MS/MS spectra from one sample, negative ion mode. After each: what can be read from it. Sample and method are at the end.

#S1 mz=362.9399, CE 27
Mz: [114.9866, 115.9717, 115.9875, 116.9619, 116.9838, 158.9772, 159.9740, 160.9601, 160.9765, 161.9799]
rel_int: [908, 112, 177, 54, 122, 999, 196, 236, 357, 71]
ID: Reads as inorganic or metal-containing ion. Retention time: 0.7 min.

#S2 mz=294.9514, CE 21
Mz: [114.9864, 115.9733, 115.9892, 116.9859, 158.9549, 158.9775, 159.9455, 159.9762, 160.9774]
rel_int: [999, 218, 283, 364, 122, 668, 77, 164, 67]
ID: Reads as inorganic or metal-containing ion. Retention time: 0.8 min.

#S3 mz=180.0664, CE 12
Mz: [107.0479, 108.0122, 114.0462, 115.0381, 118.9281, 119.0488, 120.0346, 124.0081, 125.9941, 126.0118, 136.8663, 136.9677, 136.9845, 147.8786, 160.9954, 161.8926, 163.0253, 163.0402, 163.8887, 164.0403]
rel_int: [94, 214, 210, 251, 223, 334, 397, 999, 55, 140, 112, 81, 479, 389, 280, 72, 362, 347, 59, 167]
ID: Ion formula C9H10NO3-; adduct and structure open. A better scan would help confirm this. Some main peaks are unassigned, so the spectrum may be mixed. Retention time: 1.3 min.

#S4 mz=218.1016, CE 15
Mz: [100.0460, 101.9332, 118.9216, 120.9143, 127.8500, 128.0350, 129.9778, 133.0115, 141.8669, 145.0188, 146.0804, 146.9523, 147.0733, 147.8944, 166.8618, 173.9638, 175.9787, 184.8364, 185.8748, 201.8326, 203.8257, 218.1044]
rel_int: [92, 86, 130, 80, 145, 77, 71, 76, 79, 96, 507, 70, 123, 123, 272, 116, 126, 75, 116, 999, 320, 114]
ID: Tentative composition C9H16NO5-. Some main peaks are unassigned, so the spectrum may be mixed. Retention time: 1.9 min.

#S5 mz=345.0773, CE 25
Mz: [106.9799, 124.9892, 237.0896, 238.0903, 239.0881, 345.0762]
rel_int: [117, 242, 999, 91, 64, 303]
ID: Tentatively O=S(=O)(O)CCOS(=O)(=O)CCN1CCN(CCO)CC1 or a related isomer (C10H22N2O7S2, [M-H]-). Retention time: 8.2 min.
Ranked candidates for C10H22N2O7S2 [M-H]-: O=S(=O)(O)CCOS(=O)(=O)CCN1CCN(CCO)CC1, p=40%; something else, p=60%
Peak formulas, by exact mass: 345.0762 C10H21N2O7S2- precursor; 239.0881 C8H19N2O2S2-; 237.0896 C8H17N2O4S-; 106.9799 C2H3O3S-

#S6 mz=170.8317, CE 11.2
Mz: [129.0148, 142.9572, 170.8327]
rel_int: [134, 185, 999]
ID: Reads as inorganic or metal-containing ion. A better scan would help confirm this. Retention time: 10.3 min.

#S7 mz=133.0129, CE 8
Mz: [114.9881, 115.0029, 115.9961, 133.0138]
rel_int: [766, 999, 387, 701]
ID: Likely formula C4H6O5 ([M-H]-, ion C4H5O5-). Retention time: 11.5 min.

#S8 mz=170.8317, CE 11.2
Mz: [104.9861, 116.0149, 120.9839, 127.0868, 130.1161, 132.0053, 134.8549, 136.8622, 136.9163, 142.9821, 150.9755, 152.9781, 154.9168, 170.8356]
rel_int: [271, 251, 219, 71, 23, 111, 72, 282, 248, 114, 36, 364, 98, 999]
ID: Mass differences fit HCl to 134.8549. Formula: undetermined. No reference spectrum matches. Retention time: 12.2 min.

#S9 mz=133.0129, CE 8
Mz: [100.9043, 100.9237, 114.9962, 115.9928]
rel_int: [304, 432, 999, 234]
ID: Tentative composition C4H5O5-. Some main peaks are unassigned, so the spectrum may be mixed. Retention time: 13.9 min.

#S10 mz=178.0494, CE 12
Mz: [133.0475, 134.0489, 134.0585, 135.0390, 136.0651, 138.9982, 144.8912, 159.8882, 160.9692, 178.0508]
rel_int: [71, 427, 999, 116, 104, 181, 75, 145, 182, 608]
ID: Likely formula C9H9NO3 ([M-H]-, ion C9H8NO3-). Retention time: 14.2 min.

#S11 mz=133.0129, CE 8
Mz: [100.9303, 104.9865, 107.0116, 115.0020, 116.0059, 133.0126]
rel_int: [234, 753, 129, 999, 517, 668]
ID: [M-H]- of C4H6O5; best candidate, uncertain: Malic acid, O=C(O)CC(O)C(=O)O. Retention time: 14.4 min.

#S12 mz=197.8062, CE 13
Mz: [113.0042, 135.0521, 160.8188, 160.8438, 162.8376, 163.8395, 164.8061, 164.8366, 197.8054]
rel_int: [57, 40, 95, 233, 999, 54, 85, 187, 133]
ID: Reads as inorganic or metal-containing ion. Retention time: 14.4 min.

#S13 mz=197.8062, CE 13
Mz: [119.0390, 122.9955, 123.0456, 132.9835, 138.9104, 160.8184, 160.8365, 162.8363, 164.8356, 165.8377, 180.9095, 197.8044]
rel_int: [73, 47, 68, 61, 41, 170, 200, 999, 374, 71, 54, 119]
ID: Reads as inorganic or metal-containing ion. Retention time: 15.7 min.

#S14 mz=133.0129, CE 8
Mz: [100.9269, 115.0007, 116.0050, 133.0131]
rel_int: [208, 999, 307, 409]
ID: Likely formula C4H6O5 ([M-H]-, ion C4H5O5-). Retention time: 15.8 min.

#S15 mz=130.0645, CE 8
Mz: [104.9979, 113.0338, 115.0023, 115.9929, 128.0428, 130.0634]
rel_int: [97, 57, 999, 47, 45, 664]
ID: Formula: undetermined. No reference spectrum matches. Retention time: 16.3 min.

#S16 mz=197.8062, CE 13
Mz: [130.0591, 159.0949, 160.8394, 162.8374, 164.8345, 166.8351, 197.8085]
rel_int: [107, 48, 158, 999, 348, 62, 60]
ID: Reads as inorganic or metal-containing ion. Retention time: 16.4 min.

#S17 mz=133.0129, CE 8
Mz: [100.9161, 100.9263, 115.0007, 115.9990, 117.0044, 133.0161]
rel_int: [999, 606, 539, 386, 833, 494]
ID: Tentative composition C4H5O5-. Retention time: 16.6 min.

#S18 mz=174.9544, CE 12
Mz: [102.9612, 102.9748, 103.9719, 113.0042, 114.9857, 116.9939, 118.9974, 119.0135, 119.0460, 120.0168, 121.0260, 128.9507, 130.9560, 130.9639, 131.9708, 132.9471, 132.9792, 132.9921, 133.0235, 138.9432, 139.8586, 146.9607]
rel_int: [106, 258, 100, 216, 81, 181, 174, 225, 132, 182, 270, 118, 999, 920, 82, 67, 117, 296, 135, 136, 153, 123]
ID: Mass differences fit CO2 to 130.9639. Formula: undetermined. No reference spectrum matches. The spectrum may be mixed. Retention time: 18.5 min.

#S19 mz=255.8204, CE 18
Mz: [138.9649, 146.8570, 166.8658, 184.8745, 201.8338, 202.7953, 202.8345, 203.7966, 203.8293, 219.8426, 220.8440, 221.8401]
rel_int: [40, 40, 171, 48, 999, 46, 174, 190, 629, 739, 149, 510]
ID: Reads as inorganic or metal-containing ion. Retention time: 18.8 min.

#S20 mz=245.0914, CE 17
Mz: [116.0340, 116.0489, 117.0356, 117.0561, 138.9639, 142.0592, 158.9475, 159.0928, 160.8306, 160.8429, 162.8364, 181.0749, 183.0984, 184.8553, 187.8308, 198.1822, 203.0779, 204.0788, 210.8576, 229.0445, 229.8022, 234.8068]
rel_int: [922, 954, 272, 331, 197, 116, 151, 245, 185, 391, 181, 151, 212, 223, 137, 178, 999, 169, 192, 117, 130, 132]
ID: Ion formula C13H13N2O3-; adduct and structure open. Some main peaks are unassigned, so the spectrum may be mixed. Retention time: 22.0 min.

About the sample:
Sample origin: Homo sapiens
Mass spectrometer: Agilent 6550 QTOF
Material: follicular fluid
Method: HILIC negative mode
Sample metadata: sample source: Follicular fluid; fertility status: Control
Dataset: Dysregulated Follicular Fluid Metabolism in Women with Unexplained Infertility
